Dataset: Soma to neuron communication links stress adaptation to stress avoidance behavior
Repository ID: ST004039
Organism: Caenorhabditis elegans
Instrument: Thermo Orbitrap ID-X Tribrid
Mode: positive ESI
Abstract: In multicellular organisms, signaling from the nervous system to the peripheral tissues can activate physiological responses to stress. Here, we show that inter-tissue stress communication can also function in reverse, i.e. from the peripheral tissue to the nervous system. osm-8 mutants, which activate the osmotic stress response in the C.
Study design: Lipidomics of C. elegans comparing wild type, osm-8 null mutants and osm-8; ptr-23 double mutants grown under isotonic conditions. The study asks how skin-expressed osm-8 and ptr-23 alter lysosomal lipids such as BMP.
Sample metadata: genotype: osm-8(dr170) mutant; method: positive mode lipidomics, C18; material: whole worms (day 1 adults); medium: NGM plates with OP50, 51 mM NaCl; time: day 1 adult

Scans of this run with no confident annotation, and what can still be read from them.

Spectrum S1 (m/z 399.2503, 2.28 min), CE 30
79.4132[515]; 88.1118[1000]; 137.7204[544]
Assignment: Ion formula probably C18H40O7P+. This scan alone may not settle the call. Much of the strong signal is not assigned to this ion. The spectrum may be mixed.

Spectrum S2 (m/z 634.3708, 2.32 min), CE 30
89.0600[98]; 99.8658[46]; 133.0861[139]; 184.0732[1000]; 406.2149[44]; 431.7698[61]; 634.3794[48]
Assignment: Fragments with one fitting formula: 133.0861 C6H13O3+, 89.0600 C4H9O2+.

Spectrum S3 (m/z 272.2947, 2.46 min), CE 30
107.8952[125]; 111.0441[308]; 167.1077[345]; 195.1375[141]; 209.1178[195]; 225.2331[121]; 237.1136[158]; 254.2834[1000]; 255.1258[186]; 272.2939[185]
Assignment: Ion C17H38NO+, likely [M+H]+ of C17H37NO; structure open. Much of the strong signal is not assigned to this ion. The spectrum may be mixed.

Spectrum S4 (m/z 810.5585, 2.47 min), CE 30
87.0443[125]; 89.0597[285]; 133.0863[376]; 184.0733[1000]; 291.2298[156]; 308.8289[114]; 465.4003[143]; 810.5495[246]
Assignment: Fragments with one fitting formula: 89.0597 C4H9O2+, 87.0443 C4H7O2+.

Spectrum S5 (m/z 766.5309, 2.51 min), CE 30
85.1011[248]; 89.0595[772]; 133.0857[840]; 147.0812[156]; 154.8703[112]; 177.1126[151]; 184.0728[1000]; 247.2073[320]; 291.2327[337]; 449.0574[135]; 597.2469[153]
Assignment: Fragments with one fitting formula: 133.0857 C6H13O3+, 89.0595 C4H9O2+, 85.1011 C6H13+.

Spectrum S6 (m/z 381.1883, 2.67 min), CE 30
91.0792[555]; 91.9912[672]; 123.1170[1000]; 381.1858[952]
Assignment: Ion formula probably C18H30NaO7+. This ion alone may not settle the call. The spectrum may be mixed.

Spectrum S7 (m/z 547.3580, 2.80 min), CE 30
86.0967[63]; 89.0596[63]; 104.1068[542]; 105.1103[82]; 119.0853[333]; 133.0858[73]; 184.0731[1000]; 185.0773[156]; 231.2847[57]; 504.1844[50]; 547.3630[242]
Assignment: A weak lead: LPC 20:3, C28H52NO7P, [M+H]+. The selected precursor is its M+1 isotope peak. The spectrum may be mixed.

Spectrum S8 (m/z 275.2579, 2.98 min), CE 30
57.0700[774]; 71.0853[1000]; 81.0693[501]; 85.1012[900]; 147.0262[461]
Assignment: Ion C16H35O3+, likely [M+H]+ of C16H34O3; structure open.
Annotated peaks: 57.0700 C4H9+; 71.0853 C5H11+; 81.0693 C6H9+; 85.1012 C6H13+
